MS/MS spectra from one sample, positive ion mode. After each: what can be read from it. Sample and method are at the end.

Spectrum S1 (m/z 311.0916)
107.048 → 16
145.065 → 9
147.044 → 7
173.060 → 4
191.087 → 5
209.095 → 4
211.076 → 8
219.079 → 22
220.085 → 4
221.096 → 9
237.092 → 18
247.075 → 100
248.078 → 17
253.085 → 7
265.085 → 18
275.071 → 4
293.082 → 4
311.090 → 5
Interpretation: C18H15O5+; most likely C18H14O5 as [M+H]+. No structure assigned. Retention time: 212 s.
Fragment ions: 311.090 = precursor; 293.082 = C18H13O4+ (loss of H2O); 265.085 = C17H13O3+ (loss of CH2O2); 253.085 = C16H13O3+ (loss of C2H2O2); 247.075 = C17H11O2+ (loss of CH2O2 + H2O); 237.092 = C16H13O2+ (loss of C2H2O3); 221.096 = C16H13O+ (loss of C2H2O4); 219.079 = C16H11O+ (loss of C2H4O4); 211.076 = C14H11O2+; 209.095 = C15H13O+; 147.044 = C9H7O2+; 145.065 = C10H9O+; 107.048 = C7H7O+

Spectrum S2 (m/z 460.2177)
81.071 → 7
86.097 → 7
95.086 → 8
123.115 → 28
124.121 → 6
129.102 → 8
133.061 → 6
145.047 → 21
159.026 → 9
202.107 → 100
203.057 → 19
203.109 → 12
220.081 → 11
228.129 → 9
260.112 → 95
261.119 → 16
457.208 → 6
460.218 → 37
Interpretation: Ion formula probably C21H34NO10+. Retention time: 166 s.
Fragment ions: 460.218 = precursor; 260.112 = C11H18NO6+; 220.081 = C8H14NO6+; 202.107 = C9H16NO4+; 159.026 = C6H7O5+; 145.047 = C6H9O4+; 123.115 = C9H15+; 95.086 = C7H11+; 86.097 = C5H12N+; 81.071 = C6H9+
Structure candidates for C21H33NO10 [M+H]+, most likely first: CC1(C)CC(OC(=O)CCC(=O)O)CC(C)(C)N1CCOC(=O)CCC(=O)OCC(=O)O (in silico) (0.11); none of these (0.89)

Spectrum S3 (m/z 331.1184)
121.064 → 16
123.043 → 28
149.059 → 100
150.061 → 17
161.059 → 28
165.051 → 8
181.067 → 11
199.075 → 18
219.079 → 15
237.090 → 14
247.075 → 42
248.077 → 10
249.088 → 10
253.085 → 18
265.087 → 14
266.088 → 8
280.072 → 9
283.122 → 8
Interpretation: C18H19O6+; most likely C18H18O6 as [M+H]+. No structure assigned. This scan alone may not settle the call. Retention time: 198 s.
Fragment ions: 253.085 = C16H13O3+ (loss of C2H6O3); 249.088 = C17H13O2+ (loss of CH6O4); 247.075 = C17H11O2+ (loss of CH8O4); 237.090 = C16H13O2+ (loss of C2H6O4); 219.079 = C16H11O+; 199.075 = C13H11O2+; 161.059 = C10H9O2+; 149.059 = C9H9O2+; 123.043 = C7H7O2+; 121.064 = C8H9O+

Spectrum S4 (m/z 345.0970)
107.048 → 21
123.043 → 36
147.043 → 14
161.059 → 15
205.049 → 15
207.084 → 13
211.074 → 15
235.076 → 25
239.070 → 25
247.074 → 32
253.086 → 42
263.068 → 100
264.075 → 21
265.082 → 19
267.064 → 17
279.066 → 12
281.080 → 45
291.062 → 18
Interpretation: C18H17O7+; most likely C18H16O7 as [M+H]+. No structure assigned. Retention time: 171 s.
Fragment ions: 291.062 = C18H11O4+ (loss of 3 H2O); 281.080 = C17H13O4+ (loss of CH2O2 + H2O); 279.066 = C17H11O4+ (loss of CH6O3); 267.064 = C16H11O4+ (loss of C2H6O3); 265.082 = C17H13O3+ (loss of CH4O4); 263.068 = C17H11O3+ (loss of CH6O4); 253.086 = C16H13O3+ (loss of C2H4O4); 247.074 = C17H11O2+ (loss of CH6O5); 239.070 = C15H11O3+; 235.076 = C16H11O2+; 211.074 = C14H11O2+; 205.049 = C11H9O4+; 161.059 = C10H9O2+; 147.043 = C9H7O2+; 123.043 = C7H7O2+; 107.048 = C7H7O+

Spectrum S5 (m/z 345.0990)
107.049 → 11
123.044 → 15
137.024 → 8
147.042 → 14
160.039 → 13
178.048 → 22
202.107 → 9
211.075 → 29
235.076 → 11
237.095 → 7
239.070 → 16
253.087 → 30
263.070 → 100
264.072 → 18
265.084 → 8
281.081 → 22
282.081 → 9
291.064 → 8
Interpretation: Ion formula probably C18H17O7+. Retention time: 180 s.
Fragment ions: 291.064 = C18H11O4+ (loss of 3 H2O); 281.081 = C17H13O4+ (loss of CH2O2 + H2O); 265.084 = C17H13O3+ (loss of CH4O4); 263.070 = C17H11O3+ (loss of CH6O4); 253.087 = C16H13O3+ (loss of C2H4O4); 239.070 = C15H11O3+; 235.076 = C16H11O2+; 211.075 = C14H11O2+; 147.042 = C9H7O2+; 123.044 = C7H7O2+; 107.049 = C7H7O+

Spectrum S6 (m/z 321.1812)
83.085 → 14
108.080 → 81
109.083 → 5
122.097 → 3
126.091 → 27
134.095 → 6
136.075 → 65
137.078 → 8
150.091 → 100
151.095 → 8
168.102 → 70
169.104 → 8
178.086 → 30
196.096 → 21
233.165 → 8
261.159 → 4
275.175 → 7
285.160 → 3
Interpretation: C17H25N2O4+; most likely C17H24N2O4 as [M+H]+. No structure assigned. This scan alone may not settle the call. Retention time: 240 s.
Fragment ions: 275.175 = C16H23N2O2+ (loss of CH2O2); 233.165 = C14H21N2O+ (loss of C3H4O3); 196.096 = C10H14NO3+; 178.086 = C10H12NO2+; 168.102 = C9H14NO2+; 150.091 = C9H12NO+; 136.075 = C8H10NO+; 134.095 = C9H12N+; 126.091 = C7H12NO+; 108.080 = C7H10N+; 83.085 = C6H11+

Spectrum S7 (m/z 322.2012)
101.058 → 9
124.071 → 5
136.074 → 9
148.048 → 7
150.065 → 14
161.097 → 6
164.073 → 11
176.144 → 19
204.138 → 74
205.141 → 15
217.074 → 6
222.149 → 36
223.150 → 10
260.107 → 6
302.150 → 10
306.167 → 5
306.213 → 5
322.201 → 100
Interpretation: Ion formula probably C18H28NO4+. Retention time: 200 s.
Fragment ions: 306.167 = C17H24NO4+ (loss of CH4); 222.149 = C13H20NO2+; 204.138 = C13H18NO+; 176.144 = C12H18N+; 136.074 = C8H10NO+; 101.058 = C5H9O2+

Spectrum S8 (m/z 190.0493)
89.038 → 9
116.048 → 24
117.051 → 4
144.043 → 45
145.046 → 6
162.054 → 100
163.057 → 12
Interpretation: [M+H]+ of C10H7NO3; a weak lead is Kynurenic acid, O=C(O)c1cc(=O)c2ccccc2[nH]1 or something close to it. Class: Quinolines and derivatives. Retention time: 88 s.
Fragment ions: 162.054 = C9H8NO2+ (loss of CO); 144.043 = C9H6NO+ (loss of CH2O2); 116.048 = C8H6N+ (loss of C2H2O3); 89.038 = C7H5+
Structure candidates for C10H7NO3 [M+H]+, most likely first: Kynurenic acid, O=C(O)c1cc(=O)c2ccccc2[nH]1 (0.40); 8-hydroxy-2-quinolinecarboxylic acid, O=C(O)c1ccc2cccc(O)c2n1 (0.05); none of these (0.55)

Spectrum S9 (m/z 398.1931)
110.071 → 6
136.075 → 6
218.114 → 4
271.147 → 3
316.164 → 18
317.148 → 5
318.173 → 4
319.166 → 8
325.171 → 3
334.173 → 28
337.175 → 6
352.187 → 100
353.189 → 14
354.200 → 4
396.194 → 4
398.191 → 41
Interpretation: Ion formula probably C18H28N3O7+. Retention time: 159 s.
Fragment ions: 398.191 = precursor; 354.200 = C17H28N3O5+ (loss of CO2); 352.187 = C17H26N3O5+ (loss of CH2O2); 337.175 = C17H25N2O5+ (loss of CH3NO2); 334.173 = C17H24N3O4+ (loss of CH2O2 + H2O); 319.166 = C17H23N2O4+ (loss of CH5NO3); 317.148 = C17H21N2O4+ (loss of CH7NO3); 316.164 = C17H22N3O3+ (loss of CH6O4); 136.075 = C8H10NO+; 110.071 = C5H8N3+

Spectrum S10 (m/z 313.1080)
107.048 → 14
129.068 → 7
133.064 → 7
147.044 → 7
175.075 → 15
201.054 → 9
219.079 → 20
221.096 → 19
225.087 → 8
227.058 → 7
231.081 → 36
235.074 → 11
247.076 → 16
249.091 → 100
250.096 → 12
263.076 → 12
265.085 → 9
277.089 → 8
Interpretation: C18H17O5+; most likely C18H16O5 as [M+H]+. No structure assigned. This scan alone may not settle the call. Retention time: 218 s.
Fragment ions: 265.085 = C17H13O3+ (loss of CH4O2); 249.091 = C17H13O2+ (loss of CH2O2 + H2O); 247.076 = C17H11O2+ (loss of CH6O3); 235.074 = C16H11O2+ (loss of C2H6O3); 231.081 = C17H11O+ (loss of CH6O4); 225.087 = C15H13O2+ (loss of C3H4O3); 221.096 = C16H13O+ (loss of C2H4O4); 219.079 = C16H11O+ (loss of C2H6O4); 201.054 = C12H9O3+; 175.075 = C11H11O2+; 147.044 = C9H7O2+; 133.064 = C9H9O+; 129.068 = C10H9+; 107.048 = C7H7O+

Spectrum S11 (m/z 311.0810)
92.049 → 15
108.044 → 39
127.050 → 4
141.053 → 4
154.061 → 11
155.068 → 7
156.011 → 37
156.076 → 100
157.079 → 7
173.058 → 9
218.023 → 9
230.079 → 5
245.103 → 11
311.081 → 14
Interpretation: Likely Sulfadimethoxine, COc1cc(NS(=O)(=O)c2ccc(N)cc2)nc(OC)n1 (C12H14N4O4S, [M+H]+). Class: Benzene and substituted derivatives. Retention time: 233 s.
Fragment ions: 311.081 = precursor; 245.103 = C12H13N4O2+ (loss of H2O2S); 218.023 = C6H8N3O4S+ (piece *S(=O)(=O)Nc1cc(OC)nc(OC)n1); 156.076 = C6H10N3O2+ (piece *Nc1cc(OC)nc(OC)n1); 156.011 = C6H6NO2S+ (piece *S(=O)(=O)c1ccc(N)cc1); 154.061 = C6H8N3O2+ (piece *Nc1cc(OC)nc(OC)n1); 141.053 = C7H9O3+; 108.044 = C6H6NO+; 92.049 = C6H6N+ (piece *c1ccc(N)cc1)
Structure candidates for C12H14N4O4S [M+H]+, most likely first: Sulfadimethoxine, COc1cc(NS(=O)(=O)c2ccc(N)cc2)nc(OC)n1 (0.79); sulphamoprine, COc1cc(OC)nc(NS(=O)(=O)c2ccc(N)cc2)n1 (0.09); Sulfadoxine, COc1ncnc(NS(=O)(=O)c2ccc(N)cc2)c1OC (0.05); none of these (0.07)

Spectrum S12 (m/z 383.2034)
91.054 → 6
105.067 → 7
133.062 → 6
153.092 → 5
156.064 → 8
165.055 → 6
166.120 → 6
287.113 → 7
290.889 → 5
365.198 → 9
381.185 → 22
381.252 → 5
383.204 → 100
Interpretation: Ion formula probably C24H31O2S+. This scan alone may not settle the call. Retention time: 229 s.

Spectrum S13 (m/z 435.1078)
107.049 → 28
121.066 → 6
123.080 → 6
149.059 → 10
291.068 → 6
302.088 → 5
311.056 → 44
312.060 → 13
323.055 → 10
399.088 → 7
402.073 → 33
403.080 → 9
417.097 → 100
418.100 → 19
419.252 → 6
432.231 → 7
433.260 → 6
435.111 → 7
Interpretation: C24H19O8+; most likely C24H18O8 as [M+H]+. No structure assigned. Retention time: 233 s.
Fragment ions: 417.097 = C24H17O7+ (loss of H2O); 403.080 = C23H15O7+ (loss of CH4O); 399.088 = C24H15O6+ (loss of 2 H2O); 323.055 = C18H11O6+; 311.056 = C17H11O6+; 149.059 = C9H9O2+; 123.080 = C8H11O+; 121.066 = C8H9O+; 107.049 = C7H7O+

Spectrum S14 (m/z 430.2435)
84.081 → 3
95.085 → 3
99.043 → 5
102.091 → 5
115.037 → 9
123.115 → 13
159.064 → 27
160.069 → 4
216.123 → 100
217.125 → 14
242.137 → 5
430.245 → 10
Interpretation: Likely COC(=O)CCC(=O)OCCN1C(C)(C)CC(OC(=O)CCC(=O)OC)CC1(C)C (C21H35NO8, [M+H]+). Class: Carboxylic acids and derivatives. Retention time: 208 s.
Fragment ions: 430.245 = precursor; 242.137 = C12H20NO4+; 216.123 = C10H18NO4+; 159.064 = C7H11O4+ (piece *CCOC(=O)CCC(=O)OC); 123.115 = C9H15+; 115.037 = C5H7O3+ (piece *C(=O)CCC(=O)OC); 102.091 = C5H12NO+; 99.043 = C5H7O2+
Structure candidates for C21H35NO8 [M+H]+, most likely first: COC(=O)CCC(=O)OCCN1C(C)(C)CC(OC(=O)CCC(=O)OC)CC1(C)C (0.77); none of these (0.23)

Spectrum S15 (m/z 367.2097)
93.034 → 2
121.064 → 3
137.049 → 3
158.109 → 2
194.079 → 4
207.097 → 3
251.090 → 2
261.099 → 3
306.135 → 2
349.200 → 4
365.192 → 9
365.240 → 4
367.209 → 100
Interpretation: Ion formula probably C18H32NaO6+. This scan alone may not settle the call. Retention time: 238 s.

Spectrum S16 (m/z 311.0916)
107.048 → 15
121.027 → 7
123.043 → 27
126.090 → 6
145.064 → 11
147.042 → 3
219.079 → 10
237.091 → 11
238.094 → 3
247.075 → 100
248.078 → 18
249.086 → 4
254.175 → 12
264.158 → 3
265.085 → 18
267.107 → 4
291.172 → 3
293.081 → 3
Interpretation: C18H15O5+; most likely C18H14O5 as [M+H]+. No structure assigned. Retention time: 208 s.
Fragment ions: 265.085 = C17H13O3+ (loss of CH2O2); 247.075 = C17H11O2+ (loss of CH2O2 + H2O); 237.091 = C16H13O2+ (loss of C2H2O3); 219.079 = C16H11O+ (loss of C2H4O4); 145.064 = C10H9O+; 123.043 = C7H7O2+; 121.027 = C7H5O2+; 107.048 = C7H7O+

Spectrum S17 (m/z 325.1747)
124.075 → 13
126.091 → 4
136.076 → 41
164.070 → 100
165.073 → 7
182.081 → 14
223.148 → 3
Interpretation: C16H25N2O5+; most likely C16H24N2O5 as [M+H]+. No structure assigned. This scan alone may not settle the call. Retention time: 193 s.
Fragment ions: 182.081 = C9H12NO3+; 164.070 = C9H10NO2+; 136.076 = C8H10NO+; 126.091 = C7H12NO+; 124.075 = C7H10NO+

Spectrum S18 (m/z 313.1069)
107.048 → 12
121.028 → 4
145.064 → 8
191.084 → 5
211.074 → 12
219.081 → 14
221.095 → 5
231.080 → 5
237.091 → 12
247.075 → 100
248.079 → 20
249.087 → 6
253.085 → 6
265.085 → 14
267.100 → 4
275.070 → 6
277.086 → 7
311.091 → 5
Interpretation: C18H17O5+; most likely C18H16O5 as [M+H]+. No structure assigned. Retention time: 209 s.
Fragment ions: 277.086 = C18H13O3+ (loss of 2 H2O); 265.085 = C17H13O3+ (loss of CH4O2); 253.085 = C16H13O3+ (loss of C2H4O2); 249.087 = C17H13O2+ (loss of CH2O2 + H2O); 247.075 = C17H11O2+ (loss of CH6O3); 237.091 = C16H13O2+ (loss of C2H4O3); 231.080 = C17H11O+ (loss of CH6O4); 221.095 = C16H13O+ (loss of C2H4O4); 219.081 = C16H11O+ (loss of C2H6O4); 211.074 = C14H11O2+; 191.084 = C15H11+; 145.064 = C10H9O+; 107.048 = C7H7O+

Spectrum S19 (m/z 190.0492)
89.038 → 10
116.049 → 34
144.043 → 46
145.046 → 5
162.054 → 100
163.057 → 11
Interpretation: [M+H]+ of C10H7NO3; a weak lead is Kynurenic acid, O=C(O)c1cc(=O)c2ccccc2[nH]1 or something close to it. Class: Quinolines and derivatives. Retention time: 93 s.
Fragment ions: 162.054 = C9H8NO2+ (loss of CO); 144.043 = C9H6NO+ (loss of CH2O2); 116.049 = C8H6N+ (loss of C2H2O3); 89.038 = C7H5+
Structure candidates for C10H7NO3 [M+H]+, most likely first: Kynurenic acid, O=C(O)c1cc(=O)c2ccccc2[nH]1 (0.40); 8-hydroxy-2-quinolinecarboxylic acid, O=C(O)c1ccc2cccc(O)c2n1 (0.05); none of these (0.55)

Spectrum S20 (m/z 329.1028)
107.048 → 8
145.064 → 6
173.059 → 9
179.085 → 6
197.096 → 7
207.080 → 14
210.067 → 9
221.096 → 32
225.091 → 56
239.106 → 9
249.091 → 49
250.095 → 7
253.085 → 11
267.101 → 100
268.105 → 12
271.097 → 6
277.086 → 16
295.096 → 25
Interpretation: C18H17O6+; most likely C18H16O6 as [M+H]+. No structure assigned. Retention time: 221 s.
Fragment ions: 271.097 = C16H15O4+ (loss of C2H2O2); 267.101 = C17H15O3+ (loss of CH2O3); 253.085 = C16H13O3+ (loss of C2H4O3); 249.091 = C17H13O2+ (loss of CH4O4); 239.106 = C16H15O2+ (loss of C2H2O4); 225.091 = C15H13O2+; 221.096 = C16H13O+; 207.080 = C15H11O+; 197.096 = C14H13O+; 179.085 = C14H11+; 173.059 = C11H9O2+; 145.064 = C10H9O+; 107.048 = C7H7O+

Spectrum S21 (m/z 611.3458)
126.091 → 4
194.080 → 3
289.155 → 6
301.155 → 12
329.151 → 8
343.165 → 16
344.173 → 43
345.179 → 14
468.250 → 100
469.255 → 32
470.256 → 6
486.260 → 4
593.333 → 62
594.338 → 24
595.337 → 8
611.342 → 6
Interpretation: Tentative formulas, best first: C38H47N2O5+ 0.27. Neutral losses: H2O to 593.333. Retention time: 243 s.

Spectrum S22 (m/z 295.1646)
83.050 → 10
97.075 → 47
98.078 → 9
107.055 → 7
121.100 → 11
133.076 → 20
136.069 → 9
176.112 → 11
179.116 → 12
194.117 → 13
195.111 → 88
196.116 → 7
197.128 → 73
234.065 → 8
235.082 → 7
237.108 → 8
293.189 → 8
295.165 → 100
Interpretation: Ion formula probably C15H23N2O4+. This scan alone may not settle the call. Retention time: 152 s.
Fragment ions: 295.165 = precursor; 237.108 = C13H17O4+ (loss of C2H6N2); 197.128 = C10H17N2O2+ (loss of C5H6O2); 195.111 = C10H15N2O2+; 194.117 = C11H16NO2+; 179.116 = C10H15N2O+; 133.076 = C8H9N2+; 121.100 = C9H13+; 97.075 = C5H9N2+; 83.050 = C5H7O+

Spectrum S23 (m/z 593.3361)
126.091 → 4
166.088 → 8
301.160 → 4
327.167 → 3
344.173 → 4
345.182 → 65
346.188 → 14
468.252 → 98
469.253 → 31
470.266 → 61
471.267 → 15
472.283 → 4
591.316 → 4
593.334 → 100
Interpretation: C33H45N4O6+; most likely C33H44N4O6 as [M+H]+. No structure assigned. Class: Tetrapyrroles and derivatives. This scan alone may not settle the call. Retention time: 248 s.
Fragment ions: 593.334 = precursor; 472.283 = C31H38NO3+; 468.252 = C31H34NO3+; 344.173 = C22H22N3O+
Structure candidates for C33H44N4O6 [M+H]+, most likely first: CCC1=C(C)C(=O)NC1CC1=NC(=Cc2[nH]c(CC3NC(=O)C(CC)C3C)c(C)c2CCC(=O)O)C(CCC(=O)O)=C1C (in silico) (0.10); CCC=C(C)C(Cc1[nH]c(C=C2N=C(CC3NC(=O)C(C)=C3CC)C(C)=C2CCC(=O)O)c(CCC(=O)O)c1C)NC=O (0.03); none of these (0.87)

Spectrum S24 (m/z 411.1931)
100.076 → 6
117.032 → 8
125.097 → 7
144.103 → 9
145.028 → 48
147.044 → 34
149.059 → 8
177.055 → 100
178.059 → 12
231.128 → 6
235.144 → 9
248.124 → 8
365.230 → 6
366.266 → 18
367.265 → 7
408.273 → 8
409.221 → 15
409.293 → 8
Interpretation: Likely COc1cc(C=CC(=O)NCCCCNC(=O)C=Cc2ccc(O)cc2)ccc1O (C23H26N2O5, [M+H]+). Class: Cinnamic acids and derivatives. Retention time: 246 s.
Fragment ions: 248.124 = C14H18NO3+ (piece *CCCCNC(=O)C=Cc1ccc(O)c(OC)c1); 177.055 = C10H9O3+ feruloyl acylium; 149.059 = C9H9O2+; 147.044 = C9H7O2+ coumaroyl acylium; 145.028 = C9H5O2+; 144.103 = C7H14NO2+; 117.032 = C8H5O+; 100.076 = C5H10NO+
Structure candidates for C23H26N2O5 [M+H]+, most likely first: COc1cc(C=CC(=O)NCCCCNC(=O)C=Cc2ccc(O)cc2)ccc1O (0.75); none of these (0.25)

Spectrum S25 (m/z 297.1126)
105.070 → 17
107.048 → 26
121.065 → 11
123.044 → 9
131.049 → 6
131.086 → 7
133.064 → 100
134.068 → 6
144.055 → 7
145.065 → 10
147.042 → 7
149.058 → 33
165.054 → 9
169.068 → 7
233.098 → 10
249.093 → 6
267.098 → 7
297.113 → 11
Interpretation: Composition C18H17O4+; not identified further. Retention time: 232 s.
Fragment ions: 297.113 = precursor; 267.098 = C17H15O3+ (loss of CH2O); 165.054 = C9H9O3+; 149.058 = C9H9O2+; 147.042 = C9H7O2+; 145.065 = C10H9O+; 133.064 = C9H9O+; 131.086 = C10H11+; 131.049 = C9H7O+; 123.044 = C7H7O2+; 121.065 = C8H9O+; 107.048 = C7H7O+; 105.070 = C8H9+
Structure candidates for C18H18O5 [M+H-H2O]+, most likely first: 4-Hydroxyenterolactone, O=C1OCC(Cc2cccc(O)c2)C1Cc1ccc(O)c(O)c1 (0.24); 5-Hydroxyenterolactone, O=C1OCC(Cc2cccc(O)c2)C1Cc1cc(O)cc(O)c1 (0.20); 6-Hydroxyenterolactone, O=C1OCC(Cc2cccc(O)c2)C1Cc1cc(O)ccc1O (0.09); 2-Hydroxyenterolactone, O=C1OCC(Cc2cccc(O)c2)C1Cc1cccc(O)c1O (0.04); none of these (0.43)

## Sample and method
Organism: Ceratotherium simum simum
MS platform: maXis
Preparation in this study: Fecal samples extracted with methanol; C18 reversed-phase UHPLC on Bruker maXis QTOF, positive mode LC-MS/MS.
Sample: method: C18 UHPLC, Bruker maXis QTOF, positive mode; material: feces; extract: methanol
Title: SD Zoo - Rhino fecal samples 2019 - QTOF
